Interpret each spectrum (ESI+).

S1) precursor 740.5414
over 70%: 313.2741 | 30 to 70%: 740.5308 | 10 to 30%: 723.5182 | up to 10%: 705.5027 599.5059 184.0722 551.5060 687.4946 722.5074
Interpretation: Ion C38H79NO10P+, likely [M+NH4]+ of C38H75O10P; structure open. Likely class: Glycerophospholipids. (p = 0.98). Elutes at 327 s.
Annotated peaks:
313.2741 C19H37O3+
705.5027 C38H74O9P+ (H2O + NH3 lost)
723.5182 C38H76O10P+ (NH3 lost)

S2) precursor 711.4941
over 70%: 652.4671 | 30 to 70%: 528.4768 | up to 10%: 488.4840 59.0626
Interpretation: Best ion formula, uncertain: C42H67N2O7+. Another ion of the same compound would help confirm this. (p = 0.85). Elutes at 324 s.
Annotated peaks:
528.4768 C35H62NO2+
652.4671 C41H64O6+•

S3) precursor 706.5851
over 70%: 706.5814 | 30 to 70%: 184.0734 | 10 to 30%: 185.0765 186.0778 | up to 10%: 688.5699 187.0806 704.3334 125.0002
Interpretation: Tentative formulas, best first: C38H81N3O6P+ 0.20. Elutes at 344 s.

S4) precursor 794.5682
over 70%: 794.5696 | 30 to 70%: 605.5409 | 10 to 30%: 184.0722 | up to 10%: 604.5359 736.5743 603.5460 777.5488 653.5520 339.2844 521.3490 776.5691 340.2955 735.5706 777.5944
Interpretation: Composition C45H81NO8P+; not identified further. Likely class: Glycerophospholipids. This scan alone may not settle the call. (p = 0.94). Elutes at 360 s.
Annotated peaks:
184.0722 C5H15NO4P+
653.5520 C43H73O4+
794.5696 precursor

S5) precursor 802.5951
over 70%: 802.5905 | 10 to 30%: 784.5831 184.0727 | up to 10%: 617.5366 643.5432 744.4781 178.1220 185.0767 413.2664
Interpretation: Likely the lipid PC 36:2;O (C44H84NO9P, [M+H]+). This scan alone may not settle the call. (p = 0.74). Elutes at 294 s.
Annotated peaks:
184.0727 C5H15NO4P+
784.5831 C44H83NO8P+ (H2O lost)
802.5905 precursor

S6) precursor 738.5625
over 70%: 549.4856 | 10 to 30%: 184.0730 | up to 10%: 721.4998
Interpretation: Tentative formulas, best first: C41H76N3O8+ 0.26. Elutes at 322 s.

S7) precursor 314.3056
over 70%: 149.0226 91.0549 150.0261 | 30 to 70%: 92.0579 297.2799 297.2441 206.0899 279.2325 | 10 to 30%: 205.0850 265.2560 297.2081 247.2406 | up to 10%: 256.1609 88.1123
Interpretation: Mass differences fit NH3 to 297.2799. Fragments with one fitting formula: 91.0549 C7H7+, 88.1123 C5H14N+. Possible markers: 91.0549 (benzyl or tropylium). Elutes at 291 s.

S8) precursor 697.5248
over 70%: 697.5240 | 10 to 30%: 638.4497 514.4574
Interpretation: Ion C37H75N2NaO6P+, likely [M+Na]+ of C37H75N2O6P; structure open. (p = 0.88). Elutes at 303 s.
Annotated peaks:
514.4574 C32H61NNaO2+
638.4497 C34H66NNaO6P+ (C3H9N lost)
697.5240 precursor

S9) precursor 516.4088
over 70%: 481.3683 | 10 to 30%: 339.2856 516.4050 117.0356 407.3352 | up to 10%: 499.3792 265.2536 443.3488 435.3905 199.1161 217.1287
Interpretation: Tentative formulas, best first: C29H58NO4S+ 0.30. Elutes at 303 s.

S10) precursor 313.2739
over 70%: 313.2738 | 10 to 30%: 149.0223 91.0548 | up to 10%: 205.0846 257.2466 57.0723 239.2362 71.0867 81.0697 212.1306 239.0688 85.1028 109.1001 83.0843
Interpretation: Composition C19H37O3+; not identified further. Elutes at 336 s.

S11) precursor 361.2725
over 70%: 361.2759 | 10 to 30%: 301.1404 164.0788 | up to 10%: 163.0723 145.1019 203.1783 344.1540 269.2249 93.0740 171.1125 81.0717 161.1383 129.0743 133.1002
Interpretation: Best ion formula, uncertain: C23H37O3+. Elutes at 316 s.

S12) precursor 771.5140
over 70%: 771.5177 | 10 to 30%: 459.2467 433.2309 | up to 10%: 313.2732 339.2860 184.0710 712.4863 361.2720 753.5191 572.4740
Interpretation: Best ion formula, uncertain: C40H77NaO10P+. Elutes at 337 s.
Annotated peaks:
313.2732 C19H37O3+
339.2860 C19H40NaO3+
433.2309 C19H39NaO7P+
459.2467 C21H41NaO7P+
771.5177 precursor

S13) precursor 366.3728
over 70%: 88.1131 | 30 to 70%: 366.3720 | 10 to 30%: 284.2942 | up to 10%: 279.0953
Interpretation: Composition C24H48NO+; not identified further. This scan alone may not settle the call. Elutes at 305 s.

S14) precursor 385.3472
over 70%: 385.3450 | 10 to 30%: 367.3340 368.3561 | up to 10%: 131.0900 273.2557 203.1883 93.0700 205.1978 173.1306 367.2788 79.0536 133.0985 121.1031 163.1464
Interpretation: Composition C27H45O+; not identified further. Elutes at 316 s.

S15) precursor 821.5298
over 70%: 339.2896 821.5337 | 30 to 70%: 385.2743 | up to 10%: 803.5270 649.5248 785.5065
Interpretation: Best ion formula, uncertain: C46H78O10P+. Elutes at 312 s.
Annotated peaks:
339.2896 C21H39O3+
385.2743 C25H37O3+
821.5337 precursor

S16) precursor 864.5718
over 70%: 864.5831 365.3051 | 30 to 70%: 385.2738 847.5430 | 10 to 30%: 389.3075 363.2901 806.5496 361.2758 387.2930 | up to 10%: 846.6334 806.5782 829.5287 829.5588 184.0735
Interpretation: Best ion formula, uncertain: C48H83NO10P+. Elutes at 320 s.
Annotated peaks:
184.0735 C5H15NO4P+
363.2901 C23H39O3+
365.3051 C23H41O3+
385.2738 C25H37O3+
387.2930 C28H37N+•
806.5496 C46H79O9P+•
847.5430 C48H80O10P+ (NH3 lost)
864.5831 precursor

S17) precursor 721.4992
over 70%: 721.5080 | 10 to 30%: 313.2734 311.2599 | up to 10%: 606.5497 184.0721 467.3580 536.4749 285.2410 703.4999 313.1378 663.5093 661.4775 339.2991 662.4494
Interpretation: Mass differences fit C2H4O2 to 661.4775. Elutes at 302 s.

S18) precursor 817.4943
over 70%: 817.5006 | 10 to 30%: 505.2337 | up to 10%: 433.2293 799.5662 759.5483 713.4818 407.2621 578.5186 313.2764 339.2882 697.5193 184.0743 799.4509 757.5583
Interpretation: Best ion formula, uncertain: C44H75NaO10P+. This scan alone may not settle the call. (p = 0.77). Elutes at 304 s.

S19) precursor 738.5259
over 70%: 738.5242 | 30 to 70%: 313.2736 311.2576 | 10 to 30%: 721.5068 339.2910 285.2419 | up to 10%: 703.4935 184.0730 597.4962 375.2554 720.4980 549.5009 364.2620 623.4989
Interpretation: Best ion formula, uncertain: C38H77NO10P+. This scan alone may not settle the call. (p = 0.83). Elutes at 299 s.
Annotated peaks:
184.0730 C5H15NO4P+
285.2419 C17H33O3+
311.2576 C19H35O3+
313.2736 C19H37O3+
549.5009 C32H70O4P+
703.4935 C38H72O9P+ (H2O + NH3 lost)
738.5242 precursor

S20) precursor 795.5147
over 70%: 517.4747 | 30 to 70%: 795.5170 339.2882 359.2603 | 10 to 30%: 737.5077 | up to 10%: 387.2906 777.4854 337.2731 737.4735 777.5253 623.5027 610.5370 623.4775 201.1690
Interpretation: Best ion formula, uncertain: C44H76O10P+. Elutes at 294 s.
Annotated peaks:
337.2731 C21H37O3+
339.2882 C21H39O3+
387.2906 C25H39O3+
737.4735 C41H70O9P+ (C3H6O lost)
737.5077 C42H74O8P+ (C2H2O2 lost)
795.5170 precursor

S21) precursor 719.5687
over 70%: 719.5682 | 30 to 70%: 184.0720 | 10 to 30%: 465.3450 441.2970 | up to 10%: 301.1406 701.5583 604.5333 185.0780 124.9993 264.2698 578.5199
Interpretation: Ion C39H80N2O7P+, likely [M+H]+ of C39H79N2O7P; structure open. This scan alone may not settle the call. (p = 0.85). Elutes at 289 s.
Annotated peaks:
184.0720 C5H15NO4P+
441.2970 C21H46O7P+
465.3450 C23H50N2O5P+
604.5333 C38H70NO4+
701.5583 C39H78N2O6P+ (H2O lost)
719.5682 precursor

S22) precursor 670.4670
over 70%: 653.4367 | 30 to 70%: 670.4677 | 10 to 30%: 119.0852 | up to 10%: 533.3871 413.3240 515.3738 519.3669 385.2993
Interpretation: Ion C40H64NO7+, likely [M+NH4]+ of C40H60O7; structure open. (p = 0.79). Elutes at 323 s.
Annotated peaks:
119.0852 C9H11+
413.3240 C24H45O5+
515.3738 C32H51O5+
653.4367 C40H61O7+ (NH3 lost)
670.4677 precursor
Candidates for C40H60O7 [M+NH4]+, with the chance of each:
0.30 CCCCCCCCCCCCCCCCCC(=O)OCC(O)C1OC(c2ccc(C)cc2)OC2COC(c3ccc(C)cc3)OC21
0.03 CCCCCCCCCCCCCCCCCC(=O)OCC(O)C1OC(c2ccc(C)c(C)c2)OC2COC(c3ccccc3)OC21 (in silico)
0.03 CCCCCCCCCCCCCCCC(=O)OCC(O)C1OC(c2ccc(CC)cc2)OC2COC(c3ccc(CC)cc3)OC21 (in silico)
0.64 not listed

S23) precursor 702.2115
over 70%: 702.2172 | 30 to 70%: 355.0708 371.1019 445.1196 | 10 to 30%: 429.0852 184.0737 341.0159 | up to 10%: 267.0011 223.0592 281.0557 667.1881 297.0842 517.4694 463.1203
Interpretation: Likely siloxane background ion. (p = 0.95). Elutes at 289 s.

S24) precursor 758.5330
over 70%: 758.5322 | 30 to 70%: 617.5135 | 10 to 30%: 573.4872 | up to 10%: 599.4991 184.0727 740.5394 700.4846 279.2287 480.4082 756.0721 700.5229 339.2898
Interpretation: Best ion formula, uncertain: C41H77NO9P+. (p = 0.65). Elutes at 307 s.
Annotated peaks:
184.0727 C5H15NO4P+
573.4872 C37H65O4+
599.4991 C39H67O4+
617.5135 C39H69O5+
758.5322 precursor

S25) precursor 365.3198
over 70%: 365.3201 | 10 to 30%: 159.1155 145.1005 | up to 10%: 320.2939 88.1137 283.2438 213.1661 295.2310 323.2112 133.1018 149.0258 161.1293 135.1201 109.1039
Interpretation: Best ion formula, uncertain: C27H41+. Another ion of the same compound would help confirm this. Elutes at 293 s.

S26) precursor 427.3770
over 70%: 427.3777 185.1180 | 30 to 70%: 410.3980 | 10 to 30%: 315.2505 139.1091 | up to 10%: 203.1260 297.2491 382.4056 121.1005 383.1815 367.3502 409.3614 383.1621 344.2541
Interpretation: Ion C26H51O4+, likely [M+H]+ of C26H50O4; structure open. Likely class: Fatty Acyls. This scan alone may not settle the call. (p = 0.93). Elutes at 333 s.
Annotated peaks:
121.1005 C9H13+
185.1180 C10H17O3+
427.3777 precursor
Candidates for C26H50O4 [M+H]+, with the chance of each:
0.30 Dioctyl sebacate, CCCCCCCCOC(=O)CCCCCCCCC(=O)OCCCCCCCC
0.07 bis(6-methylheptyl) decanedioate, CC(C)CCCCCOC(=O)CCCCCCCCC(=O)OCCCCCC(C)C
0.06 bis (2ethylhexyl) sebacate, CCCCC(CC)COC(=O)CCCCCCCCC(=O)OCC(CC)CCCC
0.57 not listed

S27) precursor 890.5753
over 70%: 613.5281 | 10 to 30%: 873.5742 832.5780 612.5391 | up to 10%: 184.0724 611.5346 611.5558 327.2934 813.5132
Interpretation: Best ion formula, uncertain: C46H85NO13P+. Another ion of the same compound would help confirm this. (p = 0.84). Elutes at 342 s.
Annotated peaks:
613.5281 C37H74O4P+
873.5742 C46H84NO12P+•

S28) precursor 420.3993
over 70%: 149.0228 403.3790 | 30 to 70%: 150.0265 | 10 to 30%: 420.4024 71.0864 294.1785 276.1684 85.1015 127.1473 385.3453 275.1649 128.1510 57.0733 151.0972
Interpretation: Fragments with one fitting formula: 127.1473 C9H19+, 85.1015 C6H13+, 71.0864 C5H11+. Elutes at 283 s.

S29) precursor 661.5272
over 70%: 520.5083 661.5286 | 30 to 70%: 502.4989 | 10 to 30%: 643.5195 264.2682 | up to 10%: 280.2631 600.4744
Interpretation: Likely the lipid PE-Cer 34:1;O2 (C36H73N2O6P, [M+H]+). (p = 0.73). Elutes at 353 s.
Annotated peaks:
264.2682 C18H34N+
280.2631 C18H34NO+
502.4989 C34H64NO+
520.5083 C34H66NO2+
600.4744 C34H67NO5P+ (C2H7NO lost)
643.5195 C36H72N2O5P+ (H2O lost)
661.5286 precursor

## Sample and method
Organism or sample type: Mus musculus
Run details: method: QTOF positive mode; material: macrophages; genotype: wild type; treatment: palmitate + oleate
Study: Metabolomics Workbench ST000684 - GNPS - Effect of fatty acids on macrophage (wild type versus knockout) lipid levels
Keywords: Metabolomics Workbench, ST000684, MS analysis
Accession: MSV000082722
